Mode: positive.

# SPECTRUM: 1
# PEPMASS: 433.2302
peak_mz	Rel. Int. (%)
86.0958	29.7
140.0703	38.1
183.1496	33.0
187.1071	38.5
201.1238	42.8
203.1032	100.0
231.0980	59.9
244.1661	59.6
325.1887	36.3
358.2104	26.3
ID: Best ion formula, uncertain: C18H33N4O8+. RT 197 s.
Assigned peaks: 86.0958 C5H12N+ | 140.0703 C7H10NO2+ | 183.1496 C10H19N2O+ | 187.1071 C8H15N2O3+ | 201.1238 C9H17N2O3+ | 231.0980 C9H15N2O5+ | 325.1887 C17H27NO5+• | 358.2104 C17H30N2O6+•

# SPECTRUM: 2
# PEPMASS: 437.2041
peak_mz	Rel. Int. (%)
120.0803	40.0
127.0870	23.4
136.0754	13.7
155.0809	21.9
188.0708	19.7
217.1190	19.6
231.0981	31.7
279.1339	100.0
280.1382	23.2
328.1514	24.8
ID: Best ion formula, uncertain: C20H29N4O7+. RT 189 s.
Assigned peaks: 120.0803 C8H10N+ | 127.0870 C6H11N2O+ | 136.0754 C8H10NO+ | 155.0809 C7H11N2O2+ | 188.0708 C11H10NO2+ | 231.0981 C9H15N2O5+ | 279.1339 C14H19N2O4+

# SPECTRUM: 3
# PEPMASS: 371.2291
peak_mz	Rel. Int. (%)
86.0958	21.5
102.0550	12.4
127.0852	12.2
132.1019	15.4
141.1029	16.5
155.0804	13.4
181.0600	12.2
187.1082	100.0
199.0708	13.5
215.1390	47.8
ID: Fragments with one fitting formula: 132.1019 C6H14NO2+, 102.0550 C4H8NO2+, 86.0958 C5H12N+. RT 170 s.

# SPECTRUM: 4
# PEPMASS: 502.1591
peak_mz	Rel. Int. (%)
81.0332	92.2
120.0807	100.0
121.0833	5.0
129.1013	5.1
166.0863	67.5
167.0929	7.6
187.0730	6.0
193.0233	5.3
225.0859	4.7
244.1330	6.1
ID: Tentative formulas, best first: C20H29N3O10P+ 0.13. Fragments with one fitting formula: 166.0863 C9H12NO2+, 120.0807 C8H10N+, 81.0332 C5H5O+. RT 102 s.

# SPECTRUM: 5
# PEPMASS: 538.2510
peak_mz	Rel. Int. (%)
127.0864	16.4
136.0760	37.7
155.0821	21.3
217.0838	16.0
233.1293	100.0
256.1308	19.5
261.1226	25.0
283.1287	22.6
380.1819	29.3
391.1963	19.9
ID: Fragments with one fitting formula: 136.0760 C8H10NO+, 127.0864 C6H11N2O+. RT 191 s.

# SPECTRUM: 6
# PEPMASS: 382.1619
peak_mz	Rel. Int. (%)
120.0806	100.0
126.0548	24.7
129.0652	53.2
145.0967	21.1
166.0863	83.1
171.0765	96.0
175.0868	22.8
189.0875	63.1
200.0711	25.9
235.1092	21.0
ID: Tentatively Thr-Asp-Phe, CC(O)C(N)C(=O)NC(CC(=O)O)C(=O)NC(Cc1ccccc1)C(=O)O or a related isomer (C17H23N3O7, [M+H]+). RT 202 s.
Ranked candidates for C17H23N3O7 [M+H]+: Thr-Asp-Phe, CC(O)C(N)C(=O)NC(CC(=O)O)C(=O)NC(Cc1ccccc1)C(=O)O (0.64) | other (0.36)
Assigned peaks: 120.0806 C8H10N+ | 126.0548 C6H8NO2+ | 129.0652 C5H9N2O2+ | 145.0967 C6H13N2O2+ | 166.0863 C9H12NO2+ | 171.0765 C7H11N2O3+ | 175.0868 C10H11N2O+ | 189.0875 C7H13N2O4+ | 200.0711 C12H10NO2+ | 235.1092 C15H13N3+•

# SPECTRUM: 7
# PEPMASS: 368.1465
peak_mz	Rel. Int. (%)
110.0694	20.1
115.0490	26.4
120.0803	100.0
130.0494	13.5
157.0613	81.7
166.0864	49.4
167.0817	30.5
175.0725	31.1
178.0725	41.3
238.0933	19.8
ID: Tentatively Ser-Asp-Phe, NC(CO)C(=O)NC(CC(=O)O)C(=O)NC(Cc1ccccc1)C(=O)O or a related isomer (C16H21N3O7, [M+H]+). RT 192 s.
Ranked candidates for C16H21N3O7 [M+H]+: Ser-Asp-Phe, NC(CO)C(=O)NC(CC(=O)O)C(=O)NC(Cc1ccccc1)C(=O)O (0.69) | other (0.31)
Assigned peaks: 115.0490 C4H7N2O2+ | 120.0803 C8H10N+ | 130.0494 C5H8NO3+ | 157.0613 C6H9N2O3+ | 166.0864 C9H12NO2+ | 167.0817 C8H11N2O2+ | 178.0725 C9H10N2O2+• | 238.0933 C11H14N2O4+•

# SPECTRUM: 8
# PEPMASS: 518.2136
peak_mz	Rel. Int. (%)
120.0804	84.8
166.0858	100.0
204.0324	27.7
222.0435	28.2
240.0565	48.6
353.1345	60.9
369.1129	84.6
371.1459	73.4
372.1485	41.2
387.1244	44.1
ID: Fragments with one fitting formula: 120.0804 C8H10N+. RT 92 s.

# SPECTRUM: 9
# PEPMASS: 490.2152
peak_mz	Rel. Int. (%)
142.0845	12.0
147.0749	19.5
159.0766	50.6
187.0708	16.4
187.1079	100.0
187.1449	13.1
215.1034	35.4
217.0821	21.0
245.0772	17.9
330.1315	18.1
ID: Best ion formula, uncertain: C19H32N5O10+. This spectrum alone may not be enough to confirm it. RT 100 s.
Assigned peaks: 159.0766 C6H11N2O3+ | 187.0708 C7H11N2O4+ | 187.1079 C8H15N2O3+ | 217.0821 C8H13N2O5+ | 245.0772 C9H13N2O6+

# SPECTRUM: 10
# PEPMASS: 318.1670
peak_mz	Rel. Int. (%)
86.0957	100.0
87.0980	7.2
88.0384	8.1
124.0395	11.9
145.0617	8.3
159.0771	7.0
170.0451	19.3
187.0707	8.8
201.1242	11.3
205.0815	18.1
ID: Tentatively Ile-Asp-Ala, CCC(C)C(N)C(=O)NC(CC(=O)O)C(=O)NC(C)C(=O)O or a related isomer (C13H23N3O6, [M+H]+). Class: Polypeptides. RT 114 s.
Ranked candidates for C13H23N3O6 [M+H]+: Ile-Asp-Ala, CCC(C)C(N)C(=O)NC(CC(=O)O)C(=O)NC(C)C(=O)O (0.43) | Leu-Asp-Ala, CC(C)CC(N)C(=O)NC(CC(=O)O)C(=O)NC(C)C(=O)O (0.09) | other (0.48)
Assigned peaks: 86.0957 C5H12N+ | 88.0384 C3H6NO2+ | 124.0395 C6H6NO2+ | 170.0451 C7H8NO4+ | 187.0707 C7H11N2O4+ | 205.0815 C7H13N2O5+

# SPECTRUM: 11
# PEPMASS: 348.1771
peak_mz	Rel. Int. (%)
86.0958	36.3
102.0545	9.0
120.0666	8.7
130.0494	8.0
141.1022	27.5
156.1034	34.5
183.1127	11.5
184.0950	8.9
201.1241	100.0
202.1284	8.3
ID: Likely formula C14H25N3O7 ([M+H]+, ion C14H26N3O7+). RT 130 s.

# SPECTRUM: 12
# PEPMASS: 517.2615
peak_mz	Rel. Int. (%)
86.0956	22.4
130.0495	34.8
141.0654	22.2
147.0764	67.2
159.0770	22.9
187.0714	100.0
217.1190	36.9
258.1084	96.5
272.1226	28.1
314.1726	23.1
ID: Fragments with one fitting formula: 147.0764 C5H11N2O3+, 141.0654 C6H9N2O2+, 130.0495 C5H8NO3+, 86.0956 C5H12N+. RT 169 s.

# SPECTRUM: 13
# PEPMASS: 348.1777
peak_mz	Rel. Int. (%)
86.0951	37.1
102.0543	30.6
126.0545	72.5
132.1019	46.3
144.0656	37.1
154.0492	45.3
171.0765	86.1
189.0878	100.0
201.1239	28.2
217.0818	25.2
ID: The ion is C14H26N3O7+. RT 174 s.
Assigned peaks: 102.0543 C4H8NO2+ | 126.0545 C6H8NO2+ | 132.1019 C6H14NO2+ | 144.0656 C6H10NO3+ | 154.0492 C7H8NO3+ | 171.0765 C7H11N2O3+ | 201.1239 C9H17N2O3+ | 217.0818 C8H13N2O5+

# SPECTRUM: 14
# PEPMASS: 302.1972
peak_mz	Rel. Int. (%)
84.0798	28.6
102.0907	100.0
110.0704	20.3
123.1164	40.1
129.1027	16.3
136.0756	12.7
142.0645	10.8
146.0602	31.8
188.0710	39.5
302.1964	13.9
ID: Tentatively CC1(C)CC(OC(=O)CCC(=O)O)CC(C)(C)N1CCO (C15H27NO5, [M+H]+). This scan alone may not settle the call. RT 182 s.
Ranked candidates for C15H27NO5 [M+H]+: CC1(C)CC(OC(=O)CCC(=O)O)CC(C)(C)N1CCO (0.58) | CC1(C)CC(O)CC(C)(C)N1CCOC(=O)CCC(=O)O (0.04) | CCON1C(C)(C)CC(OC(=O)CCC(=O)O)CC1(C)C (0.03) | CC(O)N1C(C)(C)CC(OC(=O)CCC(=O)O)CC1(C)C (0.03) | other (0.32)
Assigned peaks: 84.0798 C5H10N+ | 102.0907 C5H12NO+ | 123.1164 C9H15+ | 136.0756 C8H10NO+ | 142.0645 C10H8N+ | 146.0602 C9H8NO+ | 302.1964 C15H28NO5+ precursor

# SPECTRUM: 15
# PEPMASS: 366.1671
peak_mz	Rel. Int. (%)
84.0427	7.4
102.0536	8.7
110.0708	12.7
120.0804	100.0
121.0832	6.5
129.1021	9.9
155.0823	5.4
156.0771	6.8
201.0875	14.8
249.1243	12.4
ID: Tentatively Phe-Ala-Glu, CC(NC(=O)C(N)Cc1ccccc1)C(=O)NC(CCC(=O)O)C(=O)O or a related isomer (C17H23N3O6, [M+H]+). RT 200 s.
Assigned peaks: 110.0708 C5H8N3+ | 120.0804 C8H10N+ | 129.1021 C6H13N2O+ | 156.0771 C6H10N3O2+ | 249.1243 C16H15N3+•

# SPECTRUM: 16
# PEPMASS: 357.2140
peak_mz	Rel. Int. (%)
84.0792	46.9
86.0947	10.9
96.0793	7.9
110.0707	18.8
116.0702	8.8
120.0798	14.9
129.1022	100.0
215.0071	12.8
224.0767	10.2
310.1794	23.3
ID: Best ion formula, uncertain: C16H29N4O5+. This spectrum alone may not be enough to confirm it. RT 102 s.
Assigned peaks: 110.0707 C5H8N3+ | 116.0702 C5H10NO2+ | 120.0798 C8H10N+ | 129.1022 C6H13N2O+

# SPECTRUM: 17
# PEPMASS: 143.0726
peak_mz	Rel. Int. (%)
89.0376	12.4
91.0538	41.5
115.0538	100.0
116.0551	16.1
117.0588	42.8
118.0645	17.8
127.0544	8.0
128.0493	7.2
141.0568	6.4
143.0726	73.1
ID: Fragments with one fitting formula: 128.0493 C9H6N+, 127.0544 C10H7+, 115.0538 C9H7+, 89.0376 C7H5+. RT 179 s.

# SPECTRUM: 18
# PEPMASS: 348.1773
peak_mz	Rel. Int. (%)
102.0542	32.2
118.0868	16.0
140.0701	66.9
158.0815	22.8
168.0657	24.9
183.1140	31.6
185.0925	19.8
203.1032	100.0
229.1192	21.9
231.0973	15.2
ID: Likely formula C14H25N3O7 ([M+H]+, ion C14H26N3O7+). RT 95 s.
Ranked candidates for C14H25N3O7 [M+H]+: Thr-Glu-Val, CC(C)C(NC(=O)C(CCC(=O)O)NC(=O)C(N)C(C)O)C(=O)O (0.46) | Val-Glu-Thr, CC(C)C(N)C(=O)NC(CCC(=O)O)C(=O)NC(C(=O)O)C(C)O (0.04) | other (0.50)
Assigned peaks: 102.0542 C4H8NO2+ | 118.0868 C5H12NO2+ | 140.0701 C7H10NO2+ | 158.0815 C7H12NO3+ | 168.0657 C8H10NO3+ | 185.0925 C8H13N2O3+ | 231.0973 C9H15N2O5+

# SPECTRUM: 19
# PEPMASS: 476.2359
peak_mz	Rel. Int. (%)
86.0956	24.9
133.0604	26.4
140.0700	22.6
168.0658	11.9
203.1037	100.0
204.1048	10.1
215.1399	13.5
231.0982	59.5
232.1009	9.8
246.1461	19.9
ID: Fragments with one fitting formula: 168.0658 C8H10NO3+, 86.0956 C5H12N+. RT 97 s.

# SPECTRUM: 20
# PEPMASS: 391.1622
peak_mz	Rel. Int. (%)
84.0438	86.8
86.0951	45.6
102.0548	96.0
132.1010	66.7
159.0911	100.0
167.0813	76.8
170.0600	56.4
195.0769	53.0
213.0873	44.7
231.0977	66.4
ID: Likely formula C18H22N4O6 ([M+H]+, ion C18H23N4O6+). RT 192 s.
Ranked candidates for C18H22N4O6 [M+H]+: NC(CCC(=O)O)C(=O)NC(Cc1c[nH]c2ccccc12)C(=O)NCC(=O)O (0.19) | NCC(=O)NC(Cc1c[nH]c2ccccc12)C(=O)NC(CCC(=O)O)C(=O)O (0.12) | NC(Cc1c[nH]c2ccccc12)C(=O)NC(CCC(=O)O)C(=O)NCC(=O)O (0.11) | NC(CCC(=O)O)C(=O)NCC(=O)NC(Cc1c[nH]c2ccccc12)C(=O)O (0.07) | other (0.51)
Assigned peaks: 84.0438 C4H6NO+ | 102.0548 C4H8NO2+ | 132.1010 C6H14NO2+ | 159.0911 C10H11N2+ | 167.0813 C8H11N2O2+ | 170.0600 C11H8NO+ | 195.0769 C9H11N2O3+ | 213.0873 C9H13N2O4+ | 231.0977 C9H15N2O5+

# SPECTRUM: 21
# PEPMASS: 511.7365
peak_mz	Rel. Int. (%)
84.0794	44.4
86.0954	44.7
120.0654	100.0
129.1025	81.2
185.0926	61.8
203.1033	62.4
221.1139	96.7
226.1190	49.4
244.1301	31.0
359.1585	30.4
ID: Fragments with one fitting formula: 129.1025 C6H13N2O+, 120.0654 C4H10NO3+. RT 191 s.

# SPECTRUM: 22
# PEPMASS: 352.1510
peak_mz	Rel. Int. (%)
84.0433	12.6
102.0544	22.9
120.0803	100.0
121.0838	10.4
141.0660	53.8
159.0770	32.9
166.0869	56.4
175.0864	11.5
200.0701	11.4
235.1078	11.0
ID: Tentatively Ala-Asp-Phe, CC(N)C(=O)NC(CC(=O)O)C(=O)NC(Cc1ccccc1)C(=O)O or a related isomer (C16H21N3O6, [M+H]+). RT 200 s.
Ranked candidates for C16H21N3O6 [M+H]+: Ala-Asp-Phe, CC(N)C(=O)NC(CC(=O)O)C(=O)NC(Cc1ccccc1)C(=O)O (0.63) | other (0.37)
Assigned peaks: 84.0433 C4H6NO+ | 102.0544 C4H8NO2+ | 120.0803 C8H10N+ | 141.0660 C6H9N2O2+ | 159.0770 C6H11N2O3+ | 175.0864 C10H11N2O+ | 200.0701 C12H10NO2+ | 235.1078 C12H15N2O3+

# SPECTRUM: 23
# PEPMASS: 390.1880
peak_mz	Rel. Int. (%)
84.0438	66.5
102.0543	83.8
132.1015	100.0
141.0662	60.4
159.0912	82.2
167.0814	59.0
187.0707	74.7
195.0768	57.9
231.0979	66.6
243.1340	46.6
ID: Tentatively Glu-Glu-Ile, CCC(C)C(NC(=O)C(CCC(=O)O)NC(=O)C(N)CCC(=O)O)C(=O)O or a related isomer (C16H27N3O8, [M+H]+). RT 194 s.
Ranked candidates for C16H27N3O8 [M+H]+: Glu-Glu-Leu, CC(C)CC(NC(=O)C(CCC(=O)O)NC(=O)C(N)CCC(=O)O)C(=O)O (0.30) | Glu-Glu-Ile, CCC(C)C(NC(=O)C(CCC(=O)O)NC(=O)C(N)CCC(=O)O)C(=O)O (0.08) | other (0.62)
Assigned peaks: 84.0438 C4H6NO+ | 102.0543 C4H8NO2+ | 132.1015 C6H14NO2+ | 141.0662 C6H9N2O2+ | 159.0912 C10H11N2+ | 167.0814 C8H11N2O2+ | 187.0707 C7H11N2O4+ | 195.0768 C9H11N2O3+ | 231.0979 C9H15N2O5+ | 243.1340 C11H19N2O4+

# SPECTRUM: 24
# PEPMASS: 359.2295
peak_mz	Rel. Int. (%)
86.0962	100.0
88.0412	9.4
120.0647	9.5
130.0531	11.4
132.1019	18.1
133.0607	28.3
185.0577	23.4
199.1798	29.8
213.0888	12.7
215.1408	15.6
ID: Best ion formula, uncertain: C16H31N4O5+. RT 142 s.
Ranked candidates for C16H30N4O5 [M+H]+: Leu-Leu-Asn, CC(C)CC(N)C(=O)NC(CC(C)C)C(=O)NC(CC(N)=O)C(=O)O (0.15) | Leu-Asn-Leu, CC(C)CC(N)C(=O)NC(CC(N)=O)C(=O)NC(CC(C)C)C(=O)O (0.13) | Ile-Leu-Asn, CCC(C)C(N)C(=O)NC(CC(C)C)C(=O)NC(CC(N)=O)C(=O)O (0.06) | Leu-Ile-Asn, CCC(C)C(NC(=O)C(N)CC(C)C)C(=O)NC(CC(N)=O)C(=O)O (0.05) | other (0.61)
Assigned peaks: 86.0962 C5H12N+ | 120.0647 C4H10NO3+ | 130.0531 C8H6N2+• | 132.1019 C6H14NO2+ | 133.0607 C4H9N2O3+ | 185.0577 C10H7N3O+• | 199.1798 C11H23N2O+ | 215.1408 C13H17N3+•

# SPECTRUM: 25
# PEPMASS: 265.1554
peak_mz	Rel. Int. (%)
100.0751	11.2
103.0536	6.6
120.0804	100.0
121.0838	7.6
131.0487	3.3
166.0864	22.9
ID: Tentatively 2-(5-aminopentanoylamino)-3-phenylpropanoic acid, NCCCCC(=O)NC(Cc1ccccc1)C(=O)O or a related isomer (C14H20N2O3, [M+H]+). Class: Carboxylic acids and derivatives. RT 98 s.
Ranked candidates for C14H20N2O3 [M+H]+: 2-(5-aminopentanoylamino)-3-phenylpropanoic acid, NCCCCC(=O)NC(Cc1ccccc1)C(=O)O (0.24) | 2-(4-aminopentanoylamino)-3-phenylpropanoic acid, CC(N)CCC(=O)NC(Cc1ccccc1)C(=O)O (0.11) | 2-[(4-amino-2-methylbutanoyl)amino]-3-phenylpropanoic acid, CC(CCN)C(=O)NC(Cc1ccccc1)C(=O)O (0.04) | other (0.61)
Assigned peaks: 100.0751 C5H10NO+ | 103.0536 C8H7+ | 120.0804 C8H10N+ | 166.0864 C9H12NO2+

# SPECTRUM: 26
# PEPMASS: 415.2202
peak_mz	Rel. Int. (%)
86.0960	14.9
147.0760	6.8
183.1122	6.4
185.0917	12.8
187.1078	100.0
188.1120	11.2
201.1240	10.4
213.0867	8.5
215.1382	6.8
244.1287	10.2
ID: Likely formula C18H30N4O7 ([M+H]+, ion C18H31N4O7+). This scan alone may not settle the call. RT 182 s.
Assigned peaks: 86.0960 C5H12N+ | 147.0760 C5H11N2O3+ | 183.1122 C9H15N2O2+ | 185.0917 C8H13N2O3+ | 187.1078 C8H15N2O3+ | 213.0867 C9H13N2O4+ | 215.1382 C10H19N2O3+ | 244.1287 C10H18N3O4+

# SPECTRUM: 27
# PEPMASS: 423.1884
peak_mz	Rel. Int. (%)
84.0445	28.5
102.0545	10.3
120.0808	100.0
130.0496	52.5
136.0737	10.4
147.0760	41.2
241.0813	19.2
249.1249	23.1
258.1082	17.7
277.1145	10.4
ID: Tentatively Phe-Glu-Gln, NC(=O)CCC(NC(=O)C(CCC(=O)O)NC(=O)C(N)Cc1ccccc1)C(=O)O or a related isomer (C19H26N4O7, [M+H]+). RT 125 s.
Ranked candidates for C19H26N4O7 [M+H]+: Phe-Glu-Gln, NC(=O)CCC(NC(=O)C(CCC(=O)O)NC(=O)C(N)Cc1ccccc1)C(=O)O (0.61) | Glu-Phe-Gln, NC(=O)CCC(NC(=O)C(Cc1ccccc1)NC(=O)C(N)CCC(=O)O)C(=O)O (0.04) | other (0.35)
Assigned peaks: 84.0445 C4H6NO+ | 102.0545 C4H8NO2+ | 120.0808 C8H10N+ | 130.0496 C5H8NO3+ | 147.0760 C5H11N2O3+ | 241.0813 C10H13N2O5+ | 249.1249 C16H15N3+• | 258.1082 C10H16N3O5+ | 277.1145 C9H17N4O6+

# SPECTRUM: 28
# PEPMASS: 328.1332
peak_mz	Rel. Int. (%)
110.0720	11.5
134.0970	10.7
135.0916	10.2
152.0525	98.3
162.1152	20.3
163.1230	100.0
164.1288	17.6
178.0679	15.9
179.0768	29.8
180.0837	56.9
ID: Tentative formulas, best first: C14H22N3O4S+ 0.33. Fragments with one fitting formula: 163.1230 C10H15N2+, 135.0916 C8H11N2+. RT 171 s.

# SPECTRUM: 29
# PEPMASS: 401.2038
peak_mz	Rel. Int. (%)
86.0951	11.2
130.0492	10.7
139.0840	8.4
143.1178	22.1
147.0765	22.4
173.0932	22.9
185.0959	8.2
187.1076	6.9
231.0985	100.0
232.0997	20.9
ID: Fragments with one fitting formula: 147.0765 C5H11N2O3+, 143.1178 C7H15N2O+, 130.0492 C5H8NO3+. RT 125 s.

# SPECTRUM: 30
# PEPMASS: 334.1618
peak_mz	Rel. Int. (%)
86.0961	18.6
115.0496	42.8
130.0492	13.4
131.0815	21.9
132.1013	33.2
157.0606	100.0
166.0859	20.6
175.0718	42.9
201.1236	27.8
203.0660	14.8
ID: Likely formula C13H23N3O7 ([M+H]+, ion C13H24N3O7+). RT 134 s.
Ranked candidates for C13H23N3O7 [M+H]+: Ser-Asp-Leu, CC(C)CC(NC(=O)C(CC(=O)O)NC(=O)C(N)CO)C(=O)O (0.08) | Ser-Asp-Ile, CCC(C)C(NC(=O)C(CC(=O)O)NC(=O)C(N)CO)C(=O)O (0.04) | other (0.88)
Assigned peaks: 86.0961 C5H12N+ | 115.0496 C4H7N2O2+ | 130.0492 C5H8NO3+ | 131.0815 C5H11N2O2+ | 132.1013 C6H14NO2+ | 157.0606 C6H9N2O3+ | 166.0859 C9H12NO2+ | 175.0718 C6H11N2O4+ | 201.1236 C9H17N2O3+ | 203.0660 C7H11N2O5+

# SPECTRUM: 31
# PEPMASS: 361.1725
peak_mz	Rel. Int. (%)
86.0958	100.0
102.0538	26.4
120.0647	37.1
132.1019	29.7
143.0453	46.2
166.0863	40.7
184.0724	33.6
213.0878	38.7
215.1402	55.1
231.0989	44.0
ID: Fragments with one fitting formula: 166.0863 C9H12NO2+, 132.1019 C6H14NO2+, 120.0647 C4H10NO3+, 86.0958 C5H12N+. RT 132 s.

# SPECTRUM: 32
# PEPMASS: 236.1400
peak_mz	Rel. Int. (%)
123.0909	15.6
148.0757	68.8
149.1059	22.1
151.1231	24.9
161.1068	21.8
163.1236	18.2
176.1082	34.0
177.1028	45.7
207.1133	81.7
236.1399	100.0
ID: Best ion formula, uncertain: C12H18N3O2+. This scan alone may not settle the call. RT 201 s.
Assigned peaks: 123.0909 C7H11N2+ | 148.0757 C9H10NO+ | 151.1231 C9H15N2+ | 161.1068 C10H13N2+ | 177.1028 C10H13N2O+ | 207.1133 C11H15N2O2+ | 236.1399 C12H18N3O2+ precursor

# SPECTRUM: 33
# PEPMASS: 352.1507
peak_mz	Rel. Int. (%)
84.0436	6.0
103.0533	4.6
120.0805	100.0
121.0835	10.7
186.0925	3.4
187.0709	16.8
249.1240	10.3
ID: Likely Phe-Glu-Gly, NC(Cc1ccccc1)C(=O)NC(CCC(=O)O)C(=O)NCC(=O)O or a close isomer (C16H21N3O6, [M+H]+). RT 134 s.
Ranked candidates for C16H21N3O6 [M+H]+: Phe-Glu-Gly, NC(Cc1ccccc1)C(=O)NC(CCC(=O)O)C(=O)NCC(=O)O (0.76) | other (0.24)
Assigned peaks: 84.0436 C4H6NO+ | 103.0533 C8H7+ | 120.0805 C8H10N+ | 187.0709 C7H11N2O4+

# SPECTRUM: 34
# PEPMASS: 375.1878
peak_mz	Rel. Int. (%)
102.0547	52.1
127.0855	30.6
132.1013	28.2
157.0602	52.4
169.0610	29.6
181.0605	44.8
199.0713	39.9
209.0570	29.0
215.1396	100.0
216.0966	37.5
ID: Best ion formula, uncertain: C15H27N4O7+. RT 168 s.
Ranked candidates for C15H26N4O7 [M+H]+: Asn-Glu-Ile, CCC(C)C(NC(=O)C(CCC(=O)O)NC(=O)C(N)CC(N)=O)C(=O)O (0.08) | Asn-Glu-Leu, CC(C)CC(NC(=O)C(CCC(=O)O)NC(=O)C(N)CC(N)=O)C(=O)O (0.04) | other (0.88)
Assigned peaks: 102.0547 C4H8NO2+ | 127.0855 C6H11N2O+ | 132.1013 C6H14NO2+ | 157.0602 C6H9N2O3+ | 169.0610 C7H9N2O3+ | 181.0605 C8H9N2O3+ | 199.0713 C8H11N2O4+ | 216.0966 C8H14N3O4+

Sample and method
Sample origin: Kyphosus vaigiensis
Instrument: maXis
Preparation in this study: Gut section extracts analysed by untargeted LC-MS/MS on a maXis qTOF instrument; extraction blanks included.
Material: gut (foregut or midgut)
Setting: farmed
Treatment: Gracilaria diet
Data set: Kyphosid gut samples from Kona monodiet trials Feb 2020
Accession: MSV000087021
